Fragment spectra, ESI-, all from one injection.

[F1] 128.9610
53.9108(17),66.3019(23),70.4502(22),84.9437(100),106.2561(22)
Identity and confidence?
Reads as inorganic or metal-containing ion. This scan alone may not settle the call. Confidence 0.78. The spectrum may be mixed. Elutes at 1013 s. Energy setting: 53.

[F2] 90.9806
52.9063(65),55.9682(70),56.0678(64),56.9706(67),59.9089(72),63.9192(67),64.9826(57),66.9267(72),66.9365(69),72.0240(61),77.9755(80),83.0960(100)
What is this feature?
Reads as inorganic or metal-containing ion. Confidence 0.65. The spectrum may be mixed. Elutes at 1016 s. Energy setting: 53.

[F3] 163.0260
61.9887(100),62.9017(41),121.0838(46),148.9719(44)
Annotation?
Ion formula probably C6H3N4O2-. Much of the strong signal is not assigned to this ion. The spectrum may be mixed. Elutes at 1022 s. Energy setting: 53.

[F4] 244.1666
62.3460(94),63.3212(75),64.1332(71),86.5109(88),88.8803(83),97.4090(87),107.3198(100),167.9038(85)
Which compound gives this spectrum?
Ion formula probably C11H22N3O3-. This scan alone may not settle the call. Much of the strong signal is not assigned to this ion. Elutes at 1025 s. Energy setting: 53.

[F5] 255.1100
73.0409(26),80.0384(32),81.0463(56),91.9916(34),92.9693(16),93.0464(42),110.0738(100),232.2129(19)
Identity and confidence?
Likely Thr-His, CC(O)C(N)C(=O)NC(Cc1cnc[nH]1)C(=O)O or a close isomer (C10H16N4O4, [M-H]-). Likely class: Carboxylic acids and derivatives. Confidence 0.76. Elutes at 1029 s. Energy setting: 53.
Peak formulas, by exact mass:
  73.0409: C2H5N2O-
  80.0384: C4H4N2-•
  81.0463: C4H5N2-
  93.0464: C5H5N2-
Ranked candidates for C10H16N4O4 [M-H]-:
  Thr-His, CC(O)C(N)C(=O)NC(Cc1cnc[nH]1)C(=O)O 0.76
  not listed 0.24

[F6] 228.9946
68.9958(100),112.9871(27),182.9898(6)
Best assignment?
Ion formula probably C4H3F6O4-. Confidence 0.84. Elutes at 1031 s. Energy setting: 53.
Peak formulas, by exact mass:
  68.9958: CF3-
  182.9898: C3HF6O2-

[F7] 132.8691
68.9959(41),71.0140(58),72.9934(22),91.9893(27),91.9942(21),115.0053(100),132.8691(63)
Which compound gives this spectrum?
Formula: undetermined. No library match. The spectrum may be mixed. Elutes at 1032 s. Energy setting: 53.

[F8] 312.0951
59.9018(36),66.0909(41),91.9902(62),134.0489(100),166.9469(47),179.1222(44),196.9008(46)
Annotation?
[M+HCOO]- of C10H13N5O4; a weak lead is Adenosine, Nc1ncnc2c1ncn2C1OC(CO)C(O)C1O or something close to it. Much of the strong signal is not assigned to this ion. Elutes at 1032 s. Energy setting: 53.

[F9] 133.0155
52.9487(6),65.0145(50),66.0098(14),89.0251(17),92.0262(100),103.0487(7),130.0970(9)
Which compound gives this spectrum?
Ion formula probably C5HN4O-. Much of the strong signal is not assigned to this ion. Elutes at 1035 s. Energy setting: 53.

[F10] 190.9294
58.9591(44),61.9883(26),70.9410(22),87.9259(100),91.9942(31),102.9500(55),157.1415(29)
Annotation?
Reads as inorganic or metal-containing ion. Confidence 0.80. Elutes at 1038 s. Energy setting: 53.

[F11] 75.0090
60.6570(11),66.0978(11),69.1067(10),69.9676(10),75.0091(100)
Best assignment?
Ion formula C2H3O3-; adduct and structure open. This scan alone may not settle the call. Elutes at 1038 s. Energy setting: 53.

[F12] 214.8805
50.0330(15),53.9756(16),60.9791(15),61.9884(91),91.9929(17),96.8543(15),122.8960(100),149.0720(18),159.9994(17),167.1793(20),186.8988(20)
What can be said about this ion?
Reads as inorganic or metal-containing ion. This scan alone may not settle the call. Confidence 0.75. Elutes at 1038 s. Energy setting: 53.

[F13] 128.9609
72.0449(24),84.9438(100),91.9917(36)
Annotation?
Reads as inorganic or metal-containing ion. This scan alone may not settle the call. Confidence 0.78. The spectrum may be mixed. Elutes at 1039 s. Energy setting: 53.

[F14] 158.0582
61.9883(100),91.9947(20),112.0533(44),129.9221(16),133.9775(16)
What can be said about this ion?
Ion formula probably C3H13NO4P-. Elutes at 1039 s. Energy setting: 53.

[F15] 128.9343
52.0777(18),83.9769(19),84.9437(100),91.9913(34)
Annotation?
Reads as inorganic or metal-containing ion. This scan alone may not settle the call. Confidence 0.78. The spectrum may be mixed. Elutes at 1041 s. Energy setting: 53.

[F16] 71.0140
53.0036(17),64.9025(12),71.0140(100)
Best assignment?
Ion formula C3H3O2-; adduct and structure open. This scan alone may not settle the call. Confidence 0.97. Elutes at 1041 s. Energy setting: 53.
Peak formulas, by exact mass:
  53.0036: C3HO-
  71.0140: precursor
Ranked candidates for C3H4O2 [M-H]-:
  Acrylic acid, C=CC(=O)O 0.13
  2-hydroxycyclopropan-1-one, O=C1CC1O 0.05
  Methyl glyoxal, CC(=O)C=O 0.05
  2-oxabicyclo[1.1.0]butan-1-ol, OC12CC1O2 0.04
  Malondialdehyde, O=CCC=O 0.03
  not listed 0.70

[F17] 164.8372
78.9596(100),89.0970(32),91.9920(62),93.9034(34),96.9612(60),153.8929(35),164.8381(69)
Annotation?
Reads as inorganic or metal-containing ion. This scan alone may not settle the call. Confidence 0.78. The spectrum may be mixed. Elutes at 1042 s. Energy setting: 53.

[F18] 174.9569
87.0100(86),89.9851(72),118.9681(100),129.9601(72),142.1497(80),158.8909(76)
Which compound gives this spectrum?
Reads as inorganic or metal-containing ion. Confidence 0.65. Elutes at 1042 s. Energy setting: 53.

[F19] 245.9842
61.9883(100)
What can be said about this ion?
Tentative formulas, best first: C4H9NO7PS-, score 0.56. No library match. Elutes at 1044 s. Energy setting: 53.

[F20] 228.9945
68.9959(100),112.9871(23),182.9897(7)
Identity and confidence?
Ion formula probably C4H3F6O4-. Confidence 0.84. Elutes at 1054 s. Energy setting: 53.
Peak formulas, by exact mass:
  68.9959: CF3-
  182.9897: C3HF6O2-

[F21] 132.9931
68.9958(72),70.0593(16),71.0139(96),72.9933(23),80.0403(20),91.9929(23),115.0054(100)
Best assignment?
Small ions: 71.0139 C3H3O2-. Formula: undetermined. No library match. The spectrum may be mixed. Elutes at 1055 s. Energy setting: 53.

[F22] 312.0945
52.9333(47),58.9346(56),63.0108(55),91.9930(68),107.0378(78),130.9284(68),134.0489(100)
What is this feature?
Ion formula probably C11H14N5O6-. This scan alone may not settle the call. Much of the strong signal is not assigned to this ion. Elutes at 1058 s. Energy setting: 53.

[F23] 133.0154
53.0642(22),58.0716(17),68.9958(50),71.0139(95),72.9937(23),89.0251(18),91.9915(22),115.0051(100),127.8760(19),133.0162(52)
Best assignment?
Ion formula probably C5HN4O-. This scan alone may not settle the call. Elutes at 1060 s. Energy setting: 53.

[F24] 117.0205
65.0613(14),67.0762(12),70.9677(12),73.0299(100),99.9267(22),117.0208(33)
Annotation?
Precursor loses CO2 to 73.0299. Small ions: 73.0299 C3H5O2-. Formula: undetermined. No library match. Elutes at 1061 s. Energy setting: 53.

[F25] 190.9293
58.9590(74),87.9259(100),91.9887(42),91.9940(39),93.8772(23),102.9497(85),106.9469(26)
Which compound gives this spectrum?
Reads as inorganic or metal-containing ion. Confidence 0.80. Elutes at 1064 s. Energy setting: 53.

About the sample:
Organism or sample type: Mus musculus
Acquired on: Thermo Q Exactive Orbitrap
Treatment: intracerebroventricular leptin
Material: duodenum intestinal content
Time: 4 h after injection
Dose: 3 µg per mouse
Sample: sample source: Intestinal content; chromatography: HILIC; Merck SeQuant ZIC-HILIC (150 x 2.1 mm, 5 µm)
Data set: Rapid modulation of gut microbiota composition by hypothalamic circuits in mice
